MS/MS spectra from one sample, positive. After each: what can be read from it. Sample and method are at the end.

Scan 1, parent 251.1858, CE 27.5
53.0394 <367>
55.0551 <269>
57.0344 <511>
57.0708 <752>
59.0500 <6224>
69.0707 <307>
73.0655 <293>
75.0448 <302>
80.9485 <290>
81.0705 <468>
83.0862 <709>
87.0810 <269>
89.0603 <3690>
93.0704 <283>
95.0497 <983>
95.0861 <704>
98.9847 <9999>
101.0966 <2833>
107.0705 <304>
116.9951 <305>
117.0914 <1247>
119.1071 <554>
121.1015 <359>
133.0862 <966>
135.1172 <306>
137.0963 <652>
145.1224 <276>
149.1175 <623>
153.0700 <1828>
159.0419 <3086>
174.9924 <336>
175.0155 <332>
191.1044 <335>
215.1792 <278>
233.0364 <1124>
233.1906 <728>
C12H27O5+; most likely C12H26O5 as [M+H]+. No structure assigned. The spectrum may be mixed. It comes off at 25.2 min.

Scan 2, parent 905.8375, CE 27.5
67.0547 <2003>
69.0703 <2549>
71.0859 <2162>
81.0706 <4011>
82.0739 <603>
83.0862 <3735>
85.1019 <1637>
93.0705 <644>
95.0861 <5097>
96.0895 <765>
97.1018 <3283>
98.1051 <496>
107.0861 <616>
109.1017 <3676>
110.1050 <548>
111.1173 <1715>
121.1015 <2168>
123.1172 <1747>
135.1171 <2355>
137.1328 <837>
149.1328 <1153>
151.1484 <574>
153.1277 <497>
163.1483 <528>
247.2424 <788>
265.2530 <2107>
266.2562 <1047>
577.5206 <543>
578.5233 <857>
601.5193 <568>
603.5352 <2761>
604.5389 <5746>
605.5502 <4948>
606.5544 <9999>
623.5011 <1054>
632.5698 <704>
By mass alone: 163.1483 C12H19+, 151.1484 C11H19+, 149.1328 C11H17+, 137.1328 C10H17+, 111.1173 C8H15+, 109.1017 C8H13+, 107.0861 C8H11+, 97.1018 C7H13+, 95.0861 C7H11+, 93.0705 C7H9+, 85.1019 C6H13+, 83.0862 C6H11+, 81.0706 C6H9+, 71.0859 C5H11+, 69.0703 C5H9+, 67.0547 C5H7+. It comes off at 25.2 min.

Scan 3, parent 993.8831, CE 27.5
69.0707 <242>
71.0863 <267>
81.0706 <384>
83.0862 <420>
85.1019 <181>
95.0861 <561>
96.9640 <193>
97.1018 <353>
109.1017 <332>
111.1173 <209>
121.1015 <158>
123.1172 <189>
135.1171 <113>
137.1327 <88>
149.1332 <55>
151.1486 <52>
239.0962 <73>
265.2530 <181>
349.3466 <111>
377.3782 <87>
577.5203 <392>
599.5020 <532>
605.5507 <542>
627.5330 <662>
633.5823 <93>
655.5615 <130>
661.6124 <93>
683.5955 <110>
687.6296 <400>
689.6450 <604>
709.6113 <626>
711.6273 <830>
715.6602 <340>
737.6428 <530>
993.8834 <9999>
Ion formula probably C63H118NaO6+. It comes off at 25.2 min.
Peaks: 993.8834 = C63H118NaO6+ precursor; 737.6428 = C47H86NaO4+; 715.6602 = C45H88NaO4+; 711.6273 = C45H84NaO4+; 709.6113 = C45H82NaO4+; 683.5955 = C43H80NaO4+; 661.6124 = C41H82NaO4+; 627.5330 = C39H72NaO4+; 605.5507 = C37H74NaO4+; 599.5020 = C37H68NaO4+; 349.3466 = C22H46NaO+; 265.2530 = C18H33O+; 151.1486 = C11H19+; 149.1332 = C11H17+; 137.1327 = C10H17+; 111.1173 = C8H15+; 109.1017 = C8H13+; 97.1018 = C7H13+; 95.0861 = C7H11+; 85.1019 = C6H13+; 83.0862 = C6H11+; 81.0706 = C6H9+; 71.0863 = C5H11+; 69.0707 = C5H9+

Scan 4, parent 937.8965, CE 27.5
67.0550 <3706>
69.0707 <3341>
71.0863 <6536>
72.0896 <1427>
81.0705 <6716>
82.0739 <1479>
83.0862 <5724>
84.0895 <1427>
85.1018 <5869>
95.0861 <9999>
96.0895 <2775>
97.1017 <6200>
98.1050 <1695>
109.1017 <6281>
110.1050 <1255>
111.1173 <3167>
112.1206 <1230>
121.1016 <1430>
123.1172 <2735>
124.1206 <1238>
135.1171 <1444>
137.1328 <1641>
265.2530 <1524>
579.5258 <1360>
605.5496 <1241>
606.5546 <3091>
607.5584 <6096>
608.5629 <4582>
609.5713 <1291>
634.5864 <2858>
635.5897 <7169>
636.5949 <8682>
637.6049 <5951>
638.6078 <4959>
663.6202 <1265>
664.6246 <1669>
By mass alone: 137.1328 C10H17+, 111.1173 C8H15+, 109.1017 C8H13+, 97.1017 C7H13+, 95.0861 C7H11+, 85.1018 C6H13+, 83.0862 C6H11+, 81.0705 C6H9+, 71.0863 C5H11+, 69.0707 C5H9+, 67.0550 C5H7+. It comes off at 25.2 min.

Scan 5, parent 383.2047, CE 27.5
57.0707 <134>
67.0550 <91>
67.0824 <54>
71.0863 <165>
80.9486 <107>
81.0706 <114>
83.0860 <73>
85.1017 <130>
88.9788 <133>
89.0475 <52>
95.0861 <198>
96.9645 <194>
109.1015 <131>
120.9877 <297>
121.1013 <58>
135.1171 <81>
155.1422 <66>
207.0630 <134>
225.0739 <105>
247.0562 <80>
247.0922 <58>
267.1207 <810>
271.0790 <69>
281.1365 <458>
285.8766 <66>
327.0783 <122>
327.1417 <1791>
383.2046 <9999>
The ion is C18H32NaO7+. It comes off at 25.2 min.

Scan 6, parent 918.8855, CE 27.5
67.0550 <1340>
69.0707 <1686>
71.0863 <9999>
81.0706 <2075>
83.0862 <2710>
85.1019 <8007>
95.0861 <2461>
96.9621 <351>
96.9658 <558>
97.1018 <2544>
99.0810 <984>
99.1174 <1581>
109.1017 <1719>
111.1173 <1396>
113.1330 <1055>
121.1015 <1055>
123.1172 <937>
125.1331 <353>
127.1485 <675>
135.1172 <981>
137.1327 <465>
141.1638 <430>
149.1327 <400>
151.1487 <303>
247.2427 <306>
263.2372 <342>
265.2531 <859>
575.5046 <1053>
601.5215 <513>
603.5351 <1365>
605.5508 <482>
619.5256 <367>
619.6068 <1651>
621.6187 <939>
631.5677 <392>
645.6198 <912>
Ion formula probably C59H116NO5+. It comes off at 25.2 min.
Peaks: 645.6198 = C43H81O3+; 621.6187 = C41H81O3+; 619.6068 = C41H79O3+; 265.2531 = C18H33O+; 141.1638 = C10H21+; 137.1327 = C10H17+; 127.1485 = C9H19+; 113.1330 = C8H17+; 111.1173 = C8H15+; 109.1017 = C8H13+; 99.1174 = C7H15+; 99.0810 = C6H11O+; 97.1018 = C7H13+; 95.0861 = C7H11+; 85.1019 = C6H13+; 83.0862 = C6H11+; 81.0706 = C6H9+; 71.0863 = C5H11+; 69.0707 = C5H9+; 67.0550 = C5H7+

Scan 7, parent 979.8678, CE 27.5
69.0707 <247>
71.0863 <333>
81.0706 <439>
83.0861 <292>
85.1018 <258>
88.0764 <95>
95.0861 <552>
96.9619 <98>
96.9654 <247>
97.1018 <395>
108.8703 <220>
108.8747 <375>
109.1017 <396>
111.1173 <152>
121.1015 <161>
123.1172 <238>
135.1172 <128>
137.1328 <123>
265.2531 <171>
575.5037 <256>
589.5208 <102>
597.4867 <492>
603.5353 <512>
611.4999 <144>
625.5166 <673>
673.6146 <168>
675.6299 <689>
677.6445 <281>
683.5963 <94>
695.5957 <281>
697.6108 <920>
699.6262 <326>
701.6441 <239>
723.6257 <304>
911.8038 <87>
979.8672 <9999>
The ion is C62H116NaO6+. Likely class: Glycerolipids. (p = 0.95). It comes off at 25.2 min.
Peaks: 979.8672 = C62H116NaO6+ precursor; 701.6441 = C44H86NaO4+; 695.5957 = C44H80NaO4+; 683.5963 = C43H80NaO4+; 677.6445 = C42H86NaO4+; 597.4867 = C37H66NaO4+; 575.5037 = C35H68NaO4+; 265.2531 = C18H33O+; 137.1328 = C10H17+; 111.1173 = C8H15+; 109.1017 = C8H13+; 97.1018 = C7H13+; 95.0861 = C7H11+; 85.1018 = C6H13+; 83.0861 = C6H11+; 81.0706 = C6H9+; 71.0863 = C5H11+; 69.0707 = C5H9+

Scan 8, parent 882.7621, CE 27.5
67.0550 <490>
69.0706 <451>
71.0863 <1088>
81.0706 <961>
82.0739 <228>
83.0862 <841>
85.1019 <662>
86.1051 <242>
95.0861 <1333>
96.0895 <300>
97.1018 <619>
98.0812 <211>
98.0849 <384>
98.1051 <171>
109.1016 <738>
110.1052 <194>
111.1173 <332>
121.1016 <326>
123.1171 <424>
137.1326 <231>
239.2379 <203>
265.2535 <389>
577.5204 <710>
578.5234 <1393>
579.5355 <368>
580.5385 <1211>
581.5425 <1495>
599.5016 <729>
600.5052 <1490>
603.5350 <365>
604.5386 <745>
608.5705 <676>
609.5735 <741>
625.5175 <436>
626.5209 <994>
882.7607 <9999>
The ion is C55H102NaO6+. What was isolated is the M+1 isotope of that ion. (p = 0.94). It comes off at 25.2 min.

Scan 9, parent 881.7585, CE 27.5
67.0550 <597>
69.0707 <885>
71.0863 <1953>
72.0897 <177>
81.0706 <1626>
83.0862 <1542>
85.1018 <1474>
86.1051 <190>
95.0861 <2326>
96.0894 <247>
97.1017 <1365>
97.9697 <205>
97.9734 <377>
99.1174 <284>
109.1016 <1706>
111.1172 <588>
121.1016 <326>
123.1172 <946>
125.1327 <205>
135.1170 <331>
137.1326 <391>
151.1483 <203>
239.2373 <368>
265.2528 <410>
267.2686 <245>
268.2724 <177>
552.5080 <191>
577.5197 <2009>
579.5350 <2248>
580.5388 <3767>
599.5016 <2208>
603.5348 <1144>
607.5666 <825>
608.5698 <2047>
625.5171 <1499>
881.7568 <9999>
The ion is C55H102NaO6+. Likely class: Glycerolipids. (p = 0.94). It comes off at 25.3 min.
Peaks: 881.7568 = C55H102NaO6+ precursor; 603.5348 = C37H72NaO4+; 599.5016 = C37H68NaO4+; 579.5350 = C35H72NaO4+; 267.2686 = C18H35O+; 239.2373 = C16H31O+; 151.1483 = C11H19+; 137.1326 = C10H17+; 125.1327 = C9H17+; 111.1172 = C8H15+; 109.1016 = C8H13+; 99.1174 = C7H15+; 97.1017 = C7H13+; 95.0861 = C7H11+; 85.1018 = C6H13+; 83.0862 = C6H11+; 81.0706 = C6H9+; 71.0863 = C5H11+; 69.0707 = C5H9+; 67.0550 = C5H7+

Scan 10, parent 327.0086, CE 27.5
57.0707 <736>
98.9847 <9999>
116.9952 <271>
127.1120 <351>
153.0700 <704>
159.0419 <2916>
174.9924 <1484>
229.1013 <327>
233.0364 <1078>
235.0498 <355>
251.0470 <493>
Ion formula probably C9H19Cl3O4P+. Likely class: Organic phosphoric acids and derivatives. (p = 0.88) The spectrum may be mixed. It comes off at 25.3 min.
Ranked candidates for C9H18Cl3O4P [M+H]+: Tris(1-chloro-2-propyl)phosphate, CC(CCl)OP(=O)(OC(C)CCl)OC(C)CCl (30%); Tris(2-chloropropyl) phosphate, CC(Cl)COP(=O)(OCC(C)Cl)OCC(C)Cl (4%); not listed (66%)
Peaks: 57.0707 = C4H9+

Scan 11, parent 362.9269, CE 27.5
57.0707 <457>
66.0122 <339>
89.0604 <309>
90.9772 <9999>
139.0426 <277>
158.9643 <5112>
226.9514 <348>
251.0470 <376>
Reads as salt cluster ion (C5H5O10Na6+). (p = 0.94). It comes off at 25.3 min.

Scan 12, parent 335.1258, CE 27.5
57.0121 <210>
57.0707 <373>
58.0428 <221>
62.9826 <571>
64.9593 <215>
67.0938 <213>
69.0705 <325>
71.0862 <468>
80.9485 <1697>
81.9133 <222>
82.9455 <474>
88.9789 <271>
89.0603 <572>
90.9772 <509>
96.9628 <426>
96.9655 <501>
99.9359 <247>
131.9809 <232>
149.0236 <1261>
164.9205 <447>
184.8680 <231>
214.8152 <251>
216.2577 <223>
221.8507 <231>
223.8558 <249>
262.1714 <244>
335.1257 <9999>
Ion formula probably C19H20NaO4+. This scan alone may not settle the call. It comes off at 25.3 min.

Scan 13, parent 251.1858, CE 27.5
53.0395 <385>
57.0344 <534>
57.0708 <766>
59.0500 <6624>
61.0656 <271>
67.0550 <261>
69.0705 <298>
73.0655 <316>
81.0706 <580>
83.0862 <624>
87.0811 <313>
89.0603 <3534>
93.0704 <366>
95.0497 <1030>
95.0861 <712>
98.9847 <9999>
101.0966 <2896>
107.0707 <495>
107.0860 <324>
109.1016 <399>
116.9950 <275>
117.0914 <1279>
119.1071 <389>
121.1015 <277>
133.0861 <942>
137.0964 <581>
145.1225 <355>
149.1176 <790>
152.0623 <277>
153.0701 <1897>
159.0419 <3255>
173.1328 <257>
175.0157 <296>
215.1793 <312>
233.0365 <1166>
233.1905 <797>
C12H27O5+; most likely C12H26O5 as [M+H]+. No structure assigned. The spectrum may be mixed. It comes off at 25.3 min.

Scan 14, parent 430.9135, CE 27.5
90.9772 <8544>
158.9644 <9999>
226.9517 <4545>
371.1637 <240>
Reads as salt cluster ion (C6H6O12Na7+). (p = 0.84). It comes off at 25.4 min.

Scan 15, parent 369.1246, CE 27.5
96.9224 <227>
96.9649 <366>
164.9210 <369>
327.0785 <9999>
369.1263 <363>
Tentatively 2-Isopropylphenyl diphenyl phosphate, CC(C)c1ccccc1OP(=O)(Oc1ccccc1)Oc1ccccc1 (C21H21O4P, [M+H]+). Likely class: Organic phosphoric acids and derivatives. (p = 0.57). It comes off at 25.4 min.
Ranked candidates for C21H21O4P [M+H]+: 2-Isopropylphenyl diphenyl phosphate, CC(C)c1ccccc1OP(=O)(Oc1ccccc1)Oc1ccccc1 (57%); diphenyl (4-propan-2-ylphenyl) phosphate, CC(C)c1ccc(OP(=O)(Oc2ccccc2)Oc2ccccc2)cc1 (16%); not listed (27%)
Peaks: 369.1263 = C21H22O4P+ precursor; 327.0785 = C18H16O4P+ loss of C3H6

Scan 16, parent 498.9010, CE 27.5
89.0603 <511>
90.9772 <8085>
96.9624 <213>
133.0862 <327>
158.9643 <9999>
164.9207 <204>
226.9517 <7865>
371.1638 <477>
Reads as salt cluster ion (C7H3O10F6Na6+). (p = 0.96). It comes off at 25.4 min.

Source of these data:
Species: Homo sapiens
Instrument: Thermo Q Exactive Orbitrap
Study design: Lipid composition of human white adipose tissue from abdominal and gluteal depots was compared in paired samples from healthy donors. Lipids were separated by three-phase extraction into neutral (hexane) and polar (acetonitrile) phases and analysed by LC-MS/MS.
Sample metadata: material: adipose tissue; clinical group: healthy; extract: hexane phase (neutral lipids); chromatography: Reversed phase; Thermo Accucore C18 (150 x 2.1mm,2.6um); extraction phase: HEX
Study: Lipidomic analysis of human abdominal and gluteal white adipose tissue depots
